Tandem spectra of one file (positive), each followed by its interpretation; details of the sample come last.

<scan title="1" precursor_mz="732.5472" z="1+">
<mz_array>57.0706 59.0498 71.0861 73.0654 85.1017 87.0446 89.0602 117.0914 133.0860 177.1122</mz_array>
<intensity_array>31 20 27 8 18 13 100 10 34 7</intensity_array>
<assignment>"C4H9+" "C3H7O+" "C5H11+" "C4H9O+" "C6H13+" "C4H7O2+" "C4H9O2+" "C6H13O2+" "C6H13O3+" "C8H17O4+"</assignment>
</scan>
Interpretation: Likely formula C36H74O13 ([M+NH4]+, ion C36H78NO13+). Class: Organooxygen compounds. Eluted at 5.2 min.
Structure candidates for C36H74O13 [M+NH4]+, most likely first: CCCCCCCCCCCCOCCOCCOCCOCCOCCOCCOCCOCCOCCOCCOCCOCCO: 0.46 | none of these: 0.54

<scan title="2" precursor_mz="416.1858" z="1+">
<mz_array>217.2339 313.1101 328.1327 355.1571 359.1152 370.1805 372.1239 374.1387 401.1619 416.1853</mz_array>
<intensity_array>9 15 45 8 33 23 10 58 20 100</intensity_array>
<assignment>"" "C21H15NO2+•" "" "C24H21NO2+•" "C22H17NO4+•" "C25H24NO2+ (CH2O2 lost)" "C23H18NO4+ (C3H8 lost)" "C23H20NO4+ (C3H6 lost)" "" "C26H26NO4+ precursor"</assignment>
</scan>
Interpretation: Likely formula C26H25NO4 ([M+H]+, ion C26H26NO4+). Eluted at 5.2 min.

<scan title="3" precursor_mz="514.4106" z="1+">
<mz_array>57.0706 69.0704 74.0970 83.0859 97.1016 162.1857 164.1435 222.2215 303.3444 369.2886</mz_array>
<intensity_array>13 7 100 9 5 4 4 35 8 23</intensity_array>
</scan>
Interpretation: Low-mass fragments fit 83.0859 C6H11+, 74.0970 C4H12N+, 69.0704 C5H9+. Eluted at 5.2 min.

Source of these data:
Source given for the study: Staphylococcus
Acquired on: Q Exactive HF
Preparation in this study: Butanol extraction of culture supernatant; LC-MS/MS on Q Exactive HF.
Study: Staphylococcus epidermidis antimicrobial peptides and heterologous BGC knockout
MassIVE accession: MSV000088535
